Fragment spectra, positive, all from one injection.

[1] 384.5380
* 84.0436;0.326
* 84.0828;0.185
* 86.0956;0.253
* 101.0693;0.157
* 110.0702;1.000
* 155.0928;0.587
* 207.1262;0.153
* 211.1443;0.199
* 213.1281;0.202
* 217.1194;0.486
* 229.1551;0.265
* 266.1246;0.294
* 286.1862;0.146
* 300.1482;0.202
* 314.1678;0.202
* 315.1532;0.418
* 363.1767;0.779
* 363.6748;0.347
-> Small ions: 86.0956 C5H12N+. Possible markers: 86.0956 (leucine or isoleucine immonium). Eluted at 2.2 min.

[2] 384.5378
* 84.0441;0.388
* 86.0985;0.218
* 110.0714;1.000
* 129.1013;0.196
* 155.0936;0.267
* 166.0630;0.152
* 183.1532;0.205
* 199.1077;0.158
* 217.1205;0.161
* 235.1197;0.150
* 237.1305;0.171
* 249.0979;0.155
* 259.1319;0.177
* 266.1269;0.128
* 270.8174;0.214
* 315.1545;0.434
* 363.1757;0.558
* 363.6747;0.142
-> Small ions: 84.0441 C4H6NO+. Possible markers: 84.0441 (glutamate or glutamine fragment). Eluted at 2.2 min.

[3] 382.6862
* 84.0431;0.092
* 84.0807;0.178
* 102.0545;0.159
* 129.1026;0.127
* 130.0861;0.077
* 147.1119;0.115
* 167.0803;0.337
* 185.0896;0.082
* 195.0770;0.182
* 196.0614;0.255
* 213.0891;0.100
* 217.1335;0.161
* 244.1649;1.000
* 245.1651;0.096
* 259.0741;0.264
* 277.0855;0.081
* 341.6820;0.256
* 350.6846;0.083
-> Small ions: 147.1119 C6H15N2O2+, 129.1026 C6H13N2O+, 102.0545 C4H8NO2+, 84.0807 C5H10N+. Possible markers: 84.0807 (lysine or pipecolate immonium). Eluted at 2.2 min.

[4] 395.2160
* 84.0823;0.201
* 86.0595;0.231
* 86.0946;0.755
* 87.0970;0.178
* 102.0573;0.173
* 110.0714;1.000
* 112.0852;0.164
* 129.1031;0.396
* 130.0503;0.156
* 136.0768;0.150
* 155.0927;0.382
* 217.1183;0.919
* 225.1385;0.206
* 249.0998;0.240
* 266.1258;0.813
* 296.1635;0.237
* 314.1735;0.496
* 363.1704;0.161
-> Small ions: 130.0503 C5H8NO3+, 129.1031 C6H13N2O+, 86.0595 C4H8NO+. Tentative formulas, best first: C19H28N6NaO2+ (74% of fragment height). Eluted at 2.2 min.

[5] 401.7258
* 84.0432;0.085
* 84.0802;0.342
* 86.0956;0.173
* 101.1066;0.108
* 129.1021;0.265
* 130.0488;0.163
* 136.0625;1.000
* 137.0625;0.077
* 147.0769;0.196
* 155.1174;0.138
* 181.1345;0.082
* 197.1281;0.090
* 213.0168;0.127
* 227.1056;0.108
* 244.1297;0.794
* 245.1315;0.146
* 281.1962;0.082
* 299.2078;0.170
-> Small ions: 101.1066 C5H13N2+, 86.0956 C5H12N+, 84.0802 C5H10N+. Possible markers: 86.0956 (leucine or isoleucine immonium), 84.0802 (lysine or pipecolate immonium). Eluted at 2.2 min.

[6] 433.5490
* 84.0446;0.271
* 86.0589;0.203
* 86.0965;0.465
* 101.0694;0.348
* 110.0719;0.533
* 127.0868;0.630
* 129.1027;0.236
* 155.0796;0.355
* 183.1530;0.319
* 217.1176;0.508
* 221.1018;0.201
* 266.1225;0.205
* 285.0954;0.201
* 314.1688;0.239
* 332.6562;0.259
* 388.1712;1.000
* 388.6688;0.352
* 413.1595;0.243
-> Small ions: 129.1027 C6H13N2O+, 86.0965 C5H12N+, 86.0589 C4H8NO+, 84.0446 C4H6NO+. Possible markers: 86.0965 (leucine or isoleucine immonium), 84.0446 (glutamate or glutamine fragment). Eluted at 2.2 min.

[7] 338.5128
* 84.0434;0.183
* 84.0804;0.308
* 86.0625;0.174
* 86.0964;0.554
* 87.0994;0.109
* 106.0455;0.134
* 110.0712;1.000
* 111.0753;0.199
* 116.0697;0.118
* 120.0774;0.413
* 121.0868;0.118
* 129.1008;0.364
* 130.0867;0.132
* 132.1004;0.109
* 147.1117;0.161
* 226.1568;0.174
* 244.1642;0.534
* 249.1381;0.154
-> Small ions: 130.0867 C6H12NO2+, 116.0697 C5H10NO2+, 86.0964 C5H12N+, 84.0804 C5H10N+. Possible markers: 86.0964 (leucine or isoleucine immonium), 84.0804 (lysine or pipecolate immonium). Eluted at 2.2 min.

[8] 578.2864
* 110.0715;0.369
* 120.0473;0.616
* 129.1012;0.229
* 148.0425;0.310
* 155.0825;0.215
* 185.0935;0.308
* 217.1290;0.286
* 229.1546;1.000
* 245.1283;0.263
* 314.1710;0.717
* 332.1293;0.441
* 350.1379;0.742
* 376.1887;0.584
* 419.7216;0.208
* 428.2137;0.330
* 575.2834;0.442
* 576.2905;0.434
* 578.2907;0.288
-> C24H44N5O9S+; most likely C24H43N5O9S as [M+H]+. No structure assigned. Eluted at 2.2 min.
Structure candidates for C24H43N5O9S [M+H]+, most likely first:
CC(C)CC(NC(=O)C1CCCN1C(=O)C(CCS(C)=O)NC(=O)C(NC(=O)C(N)C(C)O)C(C)O)C(=O)O (in silico): 0.07
CCC(C)C(NC(=O)C1CCCN1C(=O)C(CCS(C)=O)NC(=O)C(NC(=O)C(N)C(C)O)C(C)O)C(=O)O (in silico): 0.03
something else: 0.90
Annotated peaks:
578.2907 C24H44N5O9S+ (precursor)
376.1887 C16H30N3O5S+
350.1379 C13H24N3O6S+
314.1710 C14H24N3O5+
245.1283 C14H17N2O2+
229.1546 C11H21N2O3+
217.1290 C8H17N4O3+
185.0935 C11H11N3+•
148.0425 C5H10NO2S+
129.1012 C6H13N2O+
120.0473 C4H10NOS+
110.0715 C5H8N3+

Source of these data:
Species named by the depositors: Homo sapiens
Instrument: maXis
Material: culture supernatant
Extract: SPE, 100% methanol elution
Medium: reinforced clostridial medium
Method: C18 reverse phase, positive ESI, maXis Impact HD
Strain: Lactobacillus jensenii 208-1
Setting: anaerobic
Study: HMP cultures full set
